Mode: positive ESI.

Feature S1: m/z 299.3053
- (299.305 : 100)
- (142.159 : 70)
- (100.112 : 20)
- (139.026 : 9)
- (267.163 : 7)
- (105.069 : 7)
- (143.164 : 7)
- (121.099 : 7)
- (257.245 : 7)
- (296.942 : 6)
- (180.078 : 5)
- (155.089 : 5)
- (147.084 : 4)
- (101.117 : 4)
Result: Small ions: 142.159 C9H20N+, 100.112 C6H14N+. Candidate ion formulas, none certain: C18H39N2O+, score 0.35. Elutes at 200 s.

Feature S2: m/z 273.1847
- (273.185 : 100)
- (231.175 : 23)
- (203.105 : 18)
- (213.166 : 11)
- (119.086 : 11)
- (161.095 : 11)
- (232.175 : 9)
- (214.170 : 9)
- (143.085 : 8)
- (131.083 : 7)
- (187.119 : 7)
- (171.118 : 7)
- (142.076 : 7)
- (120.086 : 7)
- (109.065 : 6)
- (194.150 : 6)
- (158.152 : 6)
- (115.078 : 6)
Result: Neutral losses: C2H2O to 231.175. Assigned ions: 231.175 C16H23O+, 161.095 C11H13O+, 119.086 C9H11+. Ion formula probably C18H25O2+. Elutes at 202 s.

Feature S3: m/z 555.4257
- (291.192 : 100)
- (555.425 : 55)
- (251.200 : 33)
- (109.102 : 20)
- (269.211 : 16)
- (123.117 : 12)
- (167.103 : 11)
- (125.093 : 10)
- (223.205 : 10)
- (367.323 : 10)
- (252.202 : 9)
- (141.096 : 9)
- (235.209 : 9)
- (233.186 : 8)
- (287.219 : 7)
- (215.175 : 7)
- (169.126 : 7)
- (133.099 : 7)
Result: Small ions: 123.117 C9H15+, 109.102 C8H13+. Elutes at 294 s.

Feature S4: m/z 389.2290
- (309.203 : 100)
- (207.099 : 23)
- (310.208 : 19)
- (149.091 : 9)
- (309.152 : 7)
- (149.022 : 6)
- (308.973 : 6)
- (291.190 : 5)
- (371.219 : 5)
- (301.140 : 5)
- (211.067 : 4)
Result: Peaks explained: 371.219 C21H32NaO4+, 309.203 C16H30NaO4+, 301.140 C16H22NaO4+, 207.099 C10H16NaO3+, 149.022 C6H6NaO3+. Ion formula probably C21H34NaO5+. Estimated probability 0.60. Elutes at 308 s.

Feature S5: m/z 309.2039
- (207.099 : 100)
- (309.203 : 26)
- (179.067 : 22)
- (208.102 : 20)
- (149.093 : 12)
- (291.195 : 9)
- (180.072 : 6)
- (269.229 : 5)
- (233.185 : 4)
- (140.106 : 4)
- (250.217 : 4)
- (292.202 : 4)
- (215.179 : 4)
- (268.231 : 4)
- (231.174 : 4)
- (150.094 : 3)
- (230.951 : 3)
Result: Peaks explained: 207.099 C10H16NaO3+, 179.067 C8H12NaO3+, 149.093 C8H14NaO+. Likely formula C16H30O4 ([M+Na]+, ion C16H30NaO4+). Estimated probability 0.84. Elutes at 321 s.

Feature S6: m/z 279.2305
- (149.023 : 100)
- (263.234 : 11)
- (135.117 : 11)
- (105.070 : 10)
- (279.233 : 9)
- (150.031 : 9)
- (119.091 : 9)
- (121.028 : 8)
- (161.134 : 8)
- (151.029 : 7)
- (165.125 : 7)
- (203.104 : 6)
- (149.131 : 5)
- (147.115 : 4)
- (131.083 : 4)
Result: Ion formula C18H31O2+; adduct and structure open. A better scan would help confirm this. Much of the strong signal is not assigned to this ion. Elutes at 368 s.

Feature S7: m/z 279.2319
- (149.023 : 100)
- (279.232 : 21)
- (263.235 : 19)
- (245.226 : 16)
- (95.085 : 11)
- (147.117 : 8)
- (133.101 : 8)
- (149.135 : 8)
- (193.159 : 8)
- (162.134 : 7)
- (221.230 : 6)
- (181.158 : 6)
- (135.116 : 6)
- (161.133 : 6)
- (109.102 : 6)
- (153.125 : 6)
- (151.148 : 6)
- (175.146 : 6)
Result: Fragments: 147.117 C11H15+, 133.101 C10H13+, 95.085 C7H11+. Ion formula C18H31O2+; adduct and structure open. Much of the strong signal is not assigned to this ion. Elutes at 372 s.

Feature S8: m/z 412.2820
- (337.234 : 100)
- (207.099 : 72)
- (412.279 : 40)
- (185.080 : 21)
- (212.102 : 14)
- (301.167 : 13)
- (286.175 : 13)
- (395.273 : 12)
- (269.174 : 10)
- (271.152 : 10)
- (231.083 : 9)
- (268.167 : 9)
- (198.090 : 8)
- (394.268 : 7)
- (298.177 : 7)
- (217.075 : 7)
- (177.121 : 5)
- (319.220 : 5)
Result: Candidate ion formulas, none certain: C21H38N3O5+, score 0.58. If right, neutral C21H37N3O5, [M+H]+. Under C21H38N3O5+: fragments: 286.175 C13H24N3O4+, 269.174 C15H25O4+, 212.102 C9H14N3O3+, 207.099 C7H15N2O5+, 198.090 C13H12NO+, 185.080 C9H13O4+. Elutes at 385 s.

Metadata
Sample origin: Cyanobacteria
Acquired on: maXis
Study design: A library of fractions from cyanobacterial collections was profiled by LC-MS/MS for natural product discovery on plates 32, 33 and 34. Runs are fractions of different collections plus solvent blanks; no experimental groups are compared.
Dataset: Cyanobacteria Plate 32 33 34
